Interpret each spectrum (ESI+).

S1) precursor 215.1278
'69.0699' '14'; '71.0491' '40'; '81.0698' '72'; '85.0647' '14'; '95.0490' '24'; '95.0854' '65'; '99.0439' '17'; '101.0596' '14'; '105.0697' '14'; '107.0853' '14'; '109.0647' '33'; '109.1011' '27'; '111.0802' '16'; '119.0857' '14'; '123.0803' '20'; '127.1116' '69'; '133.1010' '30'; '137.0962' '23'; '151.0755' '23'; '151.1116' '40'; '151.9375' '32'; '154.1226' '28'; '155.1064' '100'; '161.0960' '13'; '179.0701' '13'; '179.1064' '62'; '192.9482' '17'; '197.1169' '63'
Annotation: Losses from the precursor: H2O to 197.1169, 2 H2O to 179.1064, C2H4O2 to 155.1064, CH2O2 + H2O to 151.1116. Fragments with one fitting formula: 155.1064 C9H15O2+, 154.1226 C9H16NO+, 151.1116 C10H15O+, 137.0962 C9H13O+, 127.1116 C8H15O+, 123.0803 C8H11O+, 111.0802 C7H11O+, 109.1011 C8H13+, 109.0647 C7H9O+, 107.0853 C8H11+, 101.0596 C5H9O2+, 99.0439 C5H7O2+, 95.0854 C7H11+, 95.0490 C6H7O+, 85.0647 C5H9O+, 81.0698 C6H9+, 71.0491 C4H7O+, 69.0699 C5H9+. It comes off at 2.5 min.

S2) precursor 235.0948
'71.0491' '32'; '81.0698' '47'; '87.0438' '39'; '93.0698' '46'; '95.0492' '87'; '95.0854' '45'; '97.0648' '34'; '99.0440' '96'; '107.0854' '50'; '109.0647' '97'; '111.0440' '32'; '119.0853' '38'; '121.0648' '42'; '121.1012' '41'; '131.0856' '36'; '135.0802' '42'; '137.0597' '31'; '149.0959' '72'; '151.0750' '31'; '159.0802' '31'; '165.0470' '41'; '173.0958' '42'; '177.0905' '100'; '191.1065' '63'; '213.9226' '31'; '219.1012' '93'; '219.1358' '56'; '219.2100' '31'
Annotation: Ion formula probably C11H16NaO4+. This ion alone may not settle the call. Estimated probability 0.87. It comes off at 2.5 min.
Peak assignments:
  m/z 177.0905 C11H13O2+ loss of H3NaO2
  m/z 159.0802 C11H11O+ loss of H5NaO3
  m/z 151.0750 C9H11O2+ loss of C2H5NaO2
  m/z 149.0959 C10H13O+ loss of CH3NaO3
  m/z 137.0597 C8H9O2+ loss of C3H7NaO2
  m/z 135.0802 C9H11O+
  m/z 131.0856 C10H11+
  m/z 121.1012 C9H13+
  m/z 121.0648 C8H9O+
  m/z 119.0853 C9H11+
  m/z 111.0440 C6H7O2+
  m/z 109.0647 C7H9O+
  m/z 107.0854 C8H11+
  m/z 99.0440 C5H7O2+
  m/z 97.0648 C6H9O+
  m/z 95.0854 C7H11+
  m/z 95.0492 C6H7O+
  m/z 93.0698 C7H9+
  m/z 87.0438 C4H7O2+
  m/z 81.0698 C6H9+
  m/z 71.0491 C4H7O+

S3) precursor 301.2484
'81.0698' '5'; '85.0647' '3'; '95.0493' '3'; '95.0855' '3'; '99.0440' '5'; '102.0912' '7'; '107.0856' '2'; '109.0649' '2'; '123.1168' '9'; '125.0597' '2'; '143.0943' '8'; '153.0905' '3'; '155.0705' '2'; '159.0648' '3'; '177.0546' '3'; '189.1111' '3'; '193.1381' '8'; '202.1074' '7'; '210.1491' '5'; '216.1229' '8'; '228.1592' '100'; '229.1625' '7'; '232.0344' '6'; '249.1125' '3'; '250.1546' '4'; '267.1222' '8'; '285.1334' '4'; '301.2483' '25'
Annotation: Ion formula probably C16H33N2O3+. The call may need more than this one scan. Estimated probability 0.59. It comes off at 2.5 min.
Ranked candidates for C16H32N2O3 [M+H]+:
  Lys-C10:0, CCCCCCCCCC(=O)NC(CCCCN)C(=O)O 0.30
  none of these 0.70
Peak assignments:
  m/z 301.2483 precursor
  m/z 228.1592 C12H22NO3+ loss of C4H11N
  m/z 123.1168 C9H15+
  m/z 102.0912 C5H12NO+
  m/z 99.0440 C5H7O2+
  m/z 81.0698 C6H9+

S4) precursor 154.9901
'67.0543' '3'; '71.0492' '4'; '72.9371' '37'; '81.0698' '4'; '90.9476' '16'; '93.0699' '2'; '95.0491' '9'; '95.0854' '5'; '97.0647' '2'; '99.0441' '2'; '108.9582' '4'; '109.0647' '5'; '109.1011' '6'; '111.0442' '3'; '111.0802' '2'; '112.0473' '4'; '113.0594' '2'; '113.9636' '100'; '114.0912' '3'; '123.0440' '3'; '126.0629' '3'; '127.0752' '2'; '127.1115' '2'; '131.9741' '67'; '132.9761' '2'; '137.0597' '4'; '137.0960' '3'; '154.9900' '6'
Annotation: Likely inorganic or metal-containing ion. Estimated probability 0.80. It comes off at 2.6 min.

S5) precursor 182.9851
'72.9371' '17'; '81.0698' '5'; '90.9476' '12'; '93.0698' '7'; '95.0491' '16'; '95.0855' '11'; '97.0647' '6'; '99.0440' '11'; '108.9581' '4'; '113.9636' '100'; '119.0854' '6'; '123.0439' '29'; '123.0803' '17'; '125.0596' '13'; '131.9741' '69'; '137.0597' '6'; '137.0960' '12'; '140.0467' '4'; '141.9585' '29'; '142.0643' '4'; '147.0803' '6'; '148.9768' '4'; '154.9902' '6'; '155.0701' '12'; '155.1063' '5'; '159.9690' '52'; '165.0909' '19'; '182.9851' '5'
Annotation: Reads as iron adduct ion (FeC5H7N2O2+). Estimated probability 0.88. It comes off at 2.6 min.

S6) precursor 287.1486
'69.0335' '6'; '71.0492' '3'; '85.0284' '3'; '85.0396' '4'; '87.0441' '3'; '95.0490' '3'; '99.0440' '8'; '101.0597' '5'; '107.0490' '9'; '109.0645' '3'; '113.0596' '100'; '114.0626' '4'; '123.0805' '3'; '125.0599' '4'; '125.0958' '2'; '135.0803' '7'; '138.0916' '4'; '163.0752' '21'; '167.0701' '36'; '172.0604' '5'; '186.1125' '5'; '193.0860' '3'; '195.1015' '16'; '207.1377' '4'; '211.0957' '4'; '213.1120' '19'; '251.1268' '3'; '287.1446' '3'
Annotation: Ion formula probably C14H23O6+. Estimated probability 0.64. It comes off at 2.6 min.
Ranked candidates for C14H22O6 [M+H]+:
  C=C(C)C(=O)OCCOCCOCCOC(=O)C(=C)C 0.11
  none of these 0.89
Peak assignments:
  m/z 213.1120 C11H17O4+ loss of C3H6O2
  m/z 211.0957 C11H15O4+ loss of C3H8O2
  m/z 195.1015 C11H15O3+ loss of C3H8O3
  m/z 167.0701 C9H11O3+
  m/z 135.0803 C9H11O+
  m/z 125.0599 C7H9O2+
  m/z 113.0596 C6H9O2+
  m/z 107.0490 C7H7O+
  m/z 101.0597 C5H9O2+
  m/z 99.0440 C5H7O2+
  m/z 69.0335 C4H5O+

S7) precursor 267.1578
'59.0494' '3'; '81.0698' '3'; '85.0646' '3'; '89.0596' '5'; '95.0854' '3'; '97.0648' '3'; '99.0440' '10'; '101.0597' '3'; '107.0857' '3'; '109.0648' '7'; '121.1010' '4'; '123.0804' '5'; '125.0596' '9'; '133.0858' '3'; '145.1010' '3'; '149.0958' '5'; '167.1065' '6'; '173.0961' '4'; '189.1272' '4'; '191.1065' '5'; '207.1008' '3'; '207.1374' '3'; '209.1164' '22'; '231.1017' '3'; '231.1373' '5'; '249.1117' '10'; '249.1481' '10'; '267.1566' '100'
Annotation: Losses from the precursor: H2O to 249.1481, 2 H2O to 231.1373, C2H4O2 to 207.1374, C6H10O4 to 121.1010. Fragments with one fitting formula: 149.0958 C10H13O+, 145.1010 C11H13+, 133.0858 C6H13O3+, 125.0596 C7H9O2+, 123.0804 C8H11O+, 121.1010 C9H13+, 109.0648 C7H9O+, 107.0857 C8H11+, 101.0597 C5H9O2+, 99.0440 C5H7O2+, 97.0648 C6H9O+, 95.0854 C7H11+, 89.0596 C4H9O2+, 85.0646 C5H9O+, 81.0698 C6H9+, 59.0494 C3H7O+. It comes off at 2.6 min.

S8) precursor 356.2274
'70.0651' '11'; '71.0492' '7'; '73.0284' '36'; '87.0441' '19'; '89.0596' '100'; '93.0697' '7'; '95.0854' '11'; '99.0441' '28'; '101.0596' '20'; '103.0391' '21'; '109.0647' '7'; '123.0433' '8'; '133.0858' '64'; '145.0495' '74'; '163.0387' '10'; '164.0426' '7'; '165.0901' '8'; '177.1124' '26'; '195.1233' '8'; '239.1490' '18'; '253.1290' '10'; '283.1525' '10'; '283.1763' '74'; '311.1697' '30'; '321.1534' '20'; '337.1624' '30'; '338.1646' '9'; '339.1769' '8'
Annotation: Ion C15H34NO8+, likely [M+NH4]+ of C15H30O8; structure open. Estimated probability 0.78. It comes off at 2.6 min.
Ranked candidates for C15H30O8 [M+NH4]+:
  CCOC(=O)CCOCCOCCOCCOCCOCCO 0.11
  none of these 0.89
Peak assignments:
  m/z 311.1697 C13H27O8+ loss of C2H7N
  m/z 239.1490 C10H23O6+
  m/z 195.1233 C8H19O5+
  m/z 177.1124 C8H17O4+
  m/z 165.0901 C10H13O2+
  m/z 163.0387 C9H7O3+
  m/z 145.0495 C6H9O4+
  m/z 133.0858 C6H13O3+
  m/z 123.0433 C7H7O2+
  m/z 109.0647 C7H9O+
  m/z 103.0391 C4H7O3+
  m/z 101.0596 C5H9O2+
  m/z 99.0441 C5H7O2+
  m/z 95.0854 C7H11+
  m/z 93.0697 C7H9+
  m/z 89.0596 C4H9O2+
  m/z 87.0441 C4H7O2+
  m/z 73.0284 C3H5O2+
  m/z 71.0492 C4H7O+

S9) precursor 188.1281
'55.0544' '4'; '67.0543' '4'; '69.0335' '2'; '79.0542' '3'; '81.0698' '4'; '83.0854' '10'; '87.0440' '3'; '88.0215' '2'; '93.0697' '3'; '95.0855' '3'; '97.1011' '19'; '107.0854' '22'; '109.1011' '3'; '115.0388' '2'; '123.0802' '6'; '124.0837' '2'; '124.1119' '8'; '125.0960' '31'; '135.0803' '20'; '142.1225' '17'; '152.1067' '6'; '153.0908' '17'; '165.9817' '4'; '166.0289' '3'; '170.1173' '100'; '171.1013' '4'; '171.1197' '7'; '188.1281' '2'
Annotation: [M+H]+ of C9H17NO3; best candidate, uncertain: 9-amino-9-oxononanoic acid, NC(=O)CCCCCCCC(=O)O. Estimated probability 0.52. It comes off at 2.6 min.
Ranked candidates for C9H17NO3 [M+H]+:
  9-amino-9-oxononanoic acid, NC(=O)CCCCCCCC(=O)O 0.52
  8-amino-7-oxononanoic acid, CC(N)C(=O)CCCCCC(=O)O 0.07
  8-amino-2-methyl-8-oxooctanoic acid, CC(CCCCCC(N)=O)C(=O)O 0.05
  none of these 0.36
Peak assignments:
  m/z 188.1281 precursor
  m/z 170.1173 C9H16NO2+ loss of H2O
  m/z 153.0908 C9H13O2+ loss of H2O + NH3
  m/z 152.1067 C9H14NO+ loss of 2 H2O
  m/z 142.1225 C8H16NO+ loss of CH2O2
  m/z 135.0803 C9H11O+ loss of 2 H2O + NH3
  m/z 125.0960 C8H13O+ loss of CH5NO2
  m/z 124.1119 C8H14N+ loss of CH2O2 + H2O
  m/z 123.0802 C8H11O+ loss of CH7NO2
  m/z 107.0854 C8H11+ loss of CH7NO3
  m/z 97.1011 C7H13+ loss of C2H5NO3
  m/z 83.0854 C6H11+
  m/z 81.0698 C6H9+

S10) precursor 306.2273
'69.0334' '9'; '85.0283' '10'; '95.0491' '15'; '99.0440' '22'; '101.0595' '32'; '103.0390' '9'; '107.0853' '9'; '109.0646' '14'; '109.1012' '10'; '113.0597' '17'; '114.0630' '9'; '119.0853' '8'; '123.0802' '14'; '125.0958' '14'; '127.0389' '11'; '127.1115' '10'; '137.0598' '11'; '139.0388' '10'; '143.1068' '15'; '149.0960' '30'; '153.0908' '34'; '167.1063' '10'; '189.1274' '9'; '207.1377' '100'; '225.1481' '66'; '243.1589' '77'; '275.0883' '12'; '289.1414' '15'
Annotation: Ion C15H32NO5+, likely [M+NH4]+ of C15H28O5; structure open. A better scan would help confirm this. Estimated probability 0.78. It comes off at 2.6 min.
Peak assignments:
  m/z 243.1589 C13H23O4+ loss of C2H9NO
  m/z 225.1481 C13H21O3+ loss of C2H11NO2
  m/z 207.1377 C13H19O2+ loss of C2H13NO3
  m/z 189.1274 C13H17O+
  m/z 167.1063 C10H15O2+
  m/z 153.0908 C9H13O2+
  m/z 149.0960 C10H13O+
  m/z 143.1068 C8H15O2+
  m/z 139.0388 C7H7O3+
  m/z 137.0598 C8H9O2+
  m/z 127.1115 C8H15O+
  m/z 127.0389 C6H7O3+
  m/z 125.0958 C8H13O+
  m/z 123.0802 C8H11O+
  m/z 119.0853 C9H11+
  m/z 113.0597 C6H9O2+
  m/z 109.1012 C8H13+
  m/z 109.0646 C7H9O+
  m/z 107.0853 C8H11+
  m/z 103.0390 C4H7O3+
  m/z 101.0595 C5H9O2+
  m/z 99.0440 C5H7O2+
  m/z 95.0491 C6H7O+
  m/z 85.0283 C4H5O2+
  m/z 69.0334 C4H5O+

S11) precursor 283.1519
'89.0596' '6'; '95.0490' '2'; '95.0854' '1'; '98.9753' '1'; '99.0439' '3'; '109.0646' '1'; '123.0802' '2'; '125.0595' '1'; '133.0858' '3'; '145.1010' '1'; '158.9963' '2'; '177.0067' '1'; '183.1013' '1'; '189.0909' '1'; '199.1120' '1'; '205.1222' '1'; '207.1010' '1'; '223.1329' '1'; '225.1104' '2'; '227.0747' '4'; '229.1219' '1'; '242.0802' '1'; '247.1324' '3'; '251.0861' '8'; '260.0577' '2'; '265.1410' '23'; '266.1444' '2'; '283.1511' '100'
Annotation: Losses from the precursor: H2O to 265.1410. Fragments with one fitting formula: 133.0858 C6H13O3+, 123.0802 C8H11O+, 109.0646 C7H9O+, 99.0439 C5H7O2+, 95.0854 C7H11+, 95.0490 C6H7O+, 89.0596 C4H9O2+. It comes off at 2.7 min.

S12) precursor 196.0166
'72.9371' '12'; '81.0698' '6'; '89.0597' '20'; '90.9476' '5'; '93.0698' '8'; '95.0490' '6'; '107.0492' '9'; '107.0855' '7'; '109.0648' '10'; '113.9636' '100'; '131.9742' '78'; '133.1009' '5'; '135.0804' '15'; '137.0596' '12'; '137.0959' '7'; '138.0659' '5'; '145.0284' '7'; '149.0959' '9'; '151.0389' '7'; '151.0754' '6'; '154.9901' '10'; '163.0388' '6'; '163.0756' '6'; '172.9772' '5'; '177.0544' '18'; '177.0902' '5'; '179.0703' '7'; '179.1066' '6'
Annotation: Reads as iron adduct ion (FeC6H10N3O+). A better scan would help confirm this. Estimated probability 0.72. It comes off at 2.7 min.

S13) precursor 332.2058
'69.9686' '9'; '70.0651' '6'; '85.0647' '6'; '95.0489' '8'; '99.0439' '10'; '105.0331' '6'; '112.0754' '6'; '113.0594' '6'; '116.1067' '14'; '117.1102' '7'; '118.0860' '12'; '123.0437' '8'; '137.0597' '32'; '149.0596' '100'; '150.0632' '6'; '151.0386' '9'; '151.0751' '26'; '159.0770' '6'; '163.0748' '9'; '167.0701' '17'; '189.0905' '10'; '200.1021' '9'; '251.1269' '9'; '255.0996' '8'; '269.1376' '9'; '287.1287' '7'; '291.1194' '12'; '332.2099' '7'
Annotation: Ion formula probably C16H30NO6+. A better scan would help confirm this. Estimated probability 0.72. It comes off at 2.7 min.
Peak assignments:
  m/z 332.2099 precursor
  m/z 269.1376 C14H21O5+ loss of C2H9NO
  m/z 251.1269 C14H19O4+ loss of C2H11NO2
  m/z 167.0701 C9H11O3+
  m/z 163.0748 C10H11O2+
  m/z 151.0751 C9H11O2+
  m/z 151.0386 C8H7O3+
  m/z 149.0596 C9H9O2+
  m/z 137.0597 C8H9O2+
  m/z 123.0437 C7H7O2+
  m/z 113.0594 C6H9O2+
  m/z 105.0331 C7H5O+
  m/z 99.0439 C5H7O2+
  m/z 95.0489 C6H7O+
  m/z 85.0647 C5H9O+

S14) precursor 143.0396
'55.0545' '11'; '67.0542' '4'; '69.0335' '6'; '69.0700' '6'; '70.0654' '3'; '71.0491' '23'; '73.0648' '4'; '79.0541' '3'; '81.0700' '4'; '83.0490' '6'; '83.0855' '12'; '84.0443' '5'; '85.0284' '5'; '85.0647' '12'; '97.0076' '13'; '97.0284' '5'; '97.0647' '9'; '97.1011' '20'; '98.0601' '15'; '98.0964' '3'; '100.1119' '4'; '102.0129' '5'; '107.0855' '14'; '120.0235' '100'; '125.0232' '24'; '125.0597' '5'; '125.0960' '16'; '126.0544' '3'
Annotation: Fragments with one fitting formula: 98.0601 C5H8NO+, 97.0647 C6H9O+, 83.0490 C5H7O+, 71.0491 C4H7O+, 69.0700 C5H9+, 69.0335 C4H5O+. It comes off at 2.7 min.

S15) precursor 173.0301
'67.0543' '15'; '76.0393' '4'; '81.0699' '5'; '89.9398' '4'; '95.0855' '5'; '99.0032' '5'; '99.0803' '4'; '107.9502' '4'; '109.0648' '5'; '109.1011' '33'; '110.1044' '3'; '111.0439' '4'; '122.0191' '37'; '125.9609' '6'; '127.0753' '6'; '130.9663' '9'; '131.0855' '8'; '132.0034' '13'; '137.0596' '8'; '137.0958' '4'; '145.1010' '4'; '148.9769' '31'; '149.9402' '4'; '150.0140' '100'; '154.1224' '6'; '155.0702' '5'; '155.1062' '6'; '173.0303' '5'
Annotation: Unknown. It comes off at 2.7 min.

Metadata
Source given for the study: built environment
Instrument: Q Exactive
Setting: research building
Surface location: elevator_floorButton
Method: C18 positive ESI Q Exactive Plus
Extract: 50% ethanol
Material: plastic surface swab
Project: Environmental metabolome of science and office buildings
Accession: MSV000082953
